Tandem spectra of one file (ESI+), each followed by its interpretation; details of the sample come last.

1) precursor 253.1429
Mz 60.081 Int 26, Mz 67.055 Int 17 C5H7+, Mz 81.070 Int 23 C6H9+, Mz 85.029 Int 100 C4H5O2+, Mz 87.044 Int 23 C4H7O2+, Mz 95.086 Int 29 C7H11+, Mz 109.101 Int 27 C8H13+, Mz 122.027 Int 20, Mz 235.133 Int 17 C14H19O3+ loss of H2O, Mz 253.142 Int 18 C14H21O4+ precursor
Annotation: Ion C14H21O4+, likely [M+H]+ of C14H20O4; structure open. A better scan would help confirm this. Estimated probability 0.74. Elutes at 3.1 min.

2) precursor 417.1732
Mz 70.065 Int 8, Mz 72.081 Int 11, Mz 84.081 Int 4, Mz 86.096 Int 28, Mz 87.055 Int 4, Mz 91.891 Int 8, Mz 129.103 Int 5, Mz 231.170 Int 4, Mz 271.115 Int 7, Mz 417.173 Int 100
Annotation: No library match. Formula candidates: C15H25N6O8+, score 0.33. Precursor loses C6H10O4 to 271.115. By mass alone: 129.103 C6H13N2O+, 87.055 C3H7N2O+, 86.096 C5H12N+, 84.081 C5H10N+, 72.081 C4H10N+, 70.065 C4H8N+. Elutes at 2.3 min.

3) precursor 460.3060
Mz 55.018 Int 2 C3H3O+, Mz 74.104 Int 3, Mz 110.098 Int 3, Mz 125.086 Int 3, Mz 174.092 Int 4 C11H12NO+, Mz 209.117 Int 17 C12H17O3+, Mz 251.128 Int 6 C14H19O4+, Mz 304.309 Int 3, Mz 347.888 Int 4, Mz 460.306 Int 100 C27H42NO5+ precursor
Annotation: Best ion formula, uncertain: C27H42NO5+. Estimated probability 0.65. Elutes at 3.9 min.

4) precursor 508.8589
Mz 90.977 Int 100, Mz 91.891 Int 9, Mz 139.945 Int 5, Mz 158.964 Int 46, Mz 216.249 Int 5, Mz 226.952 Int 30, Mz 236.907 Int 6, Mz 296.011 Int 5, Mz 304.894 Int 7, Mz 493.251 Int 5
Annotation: Likely inorganic or metal-containing ion. Estimated probability 0.80. Elutes at 6.1 min.

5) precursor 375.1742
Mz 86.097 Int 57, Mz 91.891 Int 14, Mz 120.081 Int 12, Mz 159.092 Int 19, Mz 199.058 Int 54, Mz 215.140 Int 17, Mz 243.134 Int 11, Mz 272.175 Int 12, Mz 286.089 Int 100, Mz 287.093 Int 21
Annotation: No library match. Formula candidates: C20H27N2O3S+, score 0.69; C14H28N2NaO8+, score 0.11. If right, neutral C20H26N2O3S, [M+H]+. If C20H27N2O3S+: peaks explained: 286.089 C16H16NO2S+, 215.140 C10H19N2O3+, 199.058 C13H11S+, 159.092 C10H11N2+, 120.081 C8H10N+, 86.097 C5H12N+. Elutes at 2.6 min.

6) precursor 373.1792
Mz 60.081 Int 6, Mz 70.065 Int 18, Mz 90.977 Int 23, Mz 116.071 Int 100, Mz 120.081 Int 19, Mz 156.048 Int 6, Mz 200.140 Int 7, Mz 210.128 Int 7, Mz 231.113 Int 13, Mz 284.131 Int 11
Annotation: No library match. Formula: undetermined. By mass alone: 120.081 C8H10N+, 116.071 C5H10NO2+, 70.065 C4H8N+, 60.081 C3H10N+. Elutes at 2.9 min.

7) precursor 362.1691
Mz 70.066 Int 11 C4H8N+, Mz 86.097 Int 8 C5H12N+, Mz 90.977 Int 20, Mz 120.081 Int 15 C8H10N+, Mz 138.053 Int 28 C5H9NNaO2+, Mz 201.124 Int 10 C9H17N2O3+, Mz 202.128 Int 12, Mz 247.106 Int 8 C11H16N2NaO3+, Mz 265.116 Int 17 C11H18N2NaO4+ loss of C5H7NO, Mz 362.169 Int 100 C16H25N3NaO5+ precursor
Annotation: [M+Na]+ of C16H25N3O5; a weak lead is CCC(C)C(NC(=O)C1CCC(=O)N1)C(=O)N1CCCC1C(=O)O or something close to it. Another ion of the same compound would help confirm this. Estimated probability 0.55. Elutes at 2.7 min.

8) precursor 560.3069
Mz 85.029 Int 24 C4H5O2+, Mz 253.195 Int 42 C19H25+, Mz 283.206 Int 35 C20H27O+, Mz 295.205 Int 62 C21H27O+, Mz 301.216 Int 50 C20H29O2+, Mz 302.219 Int 22, Mz 313.216 Int 84, Mz 314.220 Int 30, Mz 331.227 Int 100 C21H31O3+, Mz 332.230 Int 26
Annotation: Ion C27H46NO11+, likely [M+NH4]+ of C27H42O11; structure open. Likely class: Steroids and steroid derivatives. Estimated probability 0.89. Elutes at 3.4 min.
Structure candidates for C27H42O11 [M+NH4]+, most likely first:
  CC12CCC(OC3OC(C(=O)O)C(O)C(O)C3O)CC1CCC1C2C(O)CC2(C)C1CCC2(O)C(=O)CO 0.12
  Cortolone-3-glucuronide, CC12CC(OC3OC(C(=O)O)C(O)C(O)C3O)CCC1CCC1C2C(=O)CC2(C)C1CCC2(O)C(O)CO 0.09
  none of these 0.79

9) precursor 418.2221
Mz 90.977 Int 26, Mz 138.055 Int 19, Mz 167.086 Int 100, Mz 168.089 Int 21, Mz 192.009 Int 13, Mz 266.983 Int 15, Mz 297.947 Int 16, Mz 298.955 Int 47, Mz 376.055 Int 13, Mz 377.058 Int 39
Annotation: Composition C23H32NO6+; not identified further. A better scan would help confirm this. Elutes at 3.2 min.

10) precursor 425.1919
Mz 70.065 Int 72 C4H8N+, Mz 116.071 Int 67 C5H10NO2+, Mz 120.081 Int 47 C8H10N+, Mz 129.102 Int 22 C6H13N2O+, Mz 150.078 Int 100, Mz 198.092 Int 24 C13H12NO+, Mz 263.139 Int 33 C14H19N2O3+, Mz 264.123 Int 43 C14H18NO4+, Mz 341.150 Int 73 C19H21N2O4+ loss of CH8O4, Mz 389.171 Int 79 C20H25N2O6+ loss of 2 H2O
Annotation: Ion C20H29N2O8+, likely [M+H]+ of C20H28N2O8; structure open. Likely class: Carboxylic acids and derivatives. A better scan would help confirm this. Estimated probability 0.90. Elutes at 2.3 min.
Structure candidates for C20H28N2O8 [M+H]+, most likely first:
  O=C(CNC(Cc1ccccc1)C(=O)N1CCCC1C(=O)O)C(O)C(O)C(O)CO (in silico) 0.12
  O=C(O)C1CCCN1C(=O)C(Cc1ccccc1)NCC1(O)OC(CO)C(O)C1O (in silico) 0.04
  none of these 0.84

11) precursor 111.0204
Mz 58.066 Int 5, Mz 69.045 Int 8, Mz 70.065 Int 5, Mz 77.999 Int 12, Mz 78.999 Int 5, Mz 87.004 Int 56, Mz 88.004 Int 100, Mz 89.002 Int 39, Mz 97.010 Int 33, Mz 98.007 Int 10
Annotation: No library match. Formula: undetermined. Elutes at 6.7 min.

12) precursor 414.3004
Mz 76.040 Int 82 C2H6NO2+, Mz 107.086 Int 27 C8H11+, Mz 132.012 Int 44, Mz 158.081 Int 29 C7H12NO3+, Mz 201.164 Int 40 C15H21+, Mz 230.121 Int 100, Mz 302.142 Int 74, Mz 321.258 Int 42 C24H33+ loss of C2H7NO3, Mz 339.268 Int 40 C24H35O+ loss of C2H5NO2, Mz 414.300 Int 67 C26H40NO3+ precursor
Annotation: Composition C26H40NO3+; not identified further. Likely class: Steroids and steroid derivatives. Estimated probability 1.00. Elutes at 3.9 min.

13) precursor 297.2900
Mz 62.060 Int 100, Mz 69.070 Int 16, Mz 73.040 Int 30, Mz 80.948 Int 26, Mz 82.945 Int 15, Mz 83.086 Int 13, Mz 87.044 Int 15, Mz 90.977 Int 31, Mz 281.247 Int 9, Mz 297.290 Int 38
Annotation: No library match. Formula: undetermined. By mass alone: 87.044 C4H7O2+, 83.086 C6H11+, 73.040 C2H5N2O+, 69.070 C5H9+, 62.060 C2H8NO+. Elutes at 5.7 min.

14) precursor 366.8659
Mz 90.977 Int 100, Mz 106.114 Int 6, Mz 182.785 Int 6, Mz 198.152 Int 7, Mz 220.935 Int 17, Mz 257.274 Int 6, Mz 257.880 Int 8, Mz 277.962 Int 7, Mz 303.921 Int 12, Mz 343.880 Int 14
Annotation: Likely inorganic or metal-containing ion. Estimated probability 0.80. Elutes at 8.5 min.

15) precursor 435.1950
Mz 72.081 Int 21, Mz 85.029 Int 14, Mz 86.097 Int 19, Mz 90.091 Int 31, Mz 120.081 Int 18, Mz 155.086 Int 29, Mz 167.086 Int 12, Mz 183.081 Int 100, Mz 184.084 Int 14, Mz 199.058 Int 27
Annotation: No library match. Formula candidates: C22H31N2O5S+, score 0.77. If right, neutral C22H30N2O5S, [M+H]+. If C22H31N2O5S+: peaks explained: 199.058 C13H11S+, 155.086 C12H11+, 120.081 C8H10N+, 90.091 C4H12NO+, 86.097 C5H12N+, 85.029 C4H5O2+, 72.081 C4H10N+. Elutes at 2.5 min.

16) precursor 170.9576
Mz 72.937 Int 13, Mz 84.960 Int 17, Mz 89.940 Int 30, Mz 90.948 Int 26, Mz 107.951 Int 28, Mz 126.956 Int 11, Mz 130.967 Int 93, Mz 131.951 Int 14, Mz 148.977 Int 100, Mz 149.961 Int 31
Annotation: Likely inorganic or metal-containing ion. Estimated probability 0.80. Elutes at 9.2 min.

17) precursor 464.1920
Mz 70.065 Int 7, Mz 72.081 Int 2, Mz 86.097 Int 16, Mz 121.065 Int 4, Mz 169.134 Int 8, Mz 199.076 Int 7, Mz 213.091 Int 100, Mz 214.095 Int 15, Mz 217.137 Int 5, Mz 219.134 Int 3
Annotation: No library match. Formula: undetermined. By mass alone: 169.134 C9H17N2O+, 86.097 C5H12N+, 70.065 C4H8N+. Elutes at 2.5 min.

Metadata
Species: Homo sapiens
Instrument: Q Exactive
Study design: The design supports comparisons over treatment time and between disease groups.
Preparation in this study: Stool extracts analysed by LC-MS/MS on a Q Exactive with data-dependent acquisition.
Clinical group: Crohn's disease
Material: feces
Time: week 0
Title: Untargeted Metabolomics Samples UCSD
Accession: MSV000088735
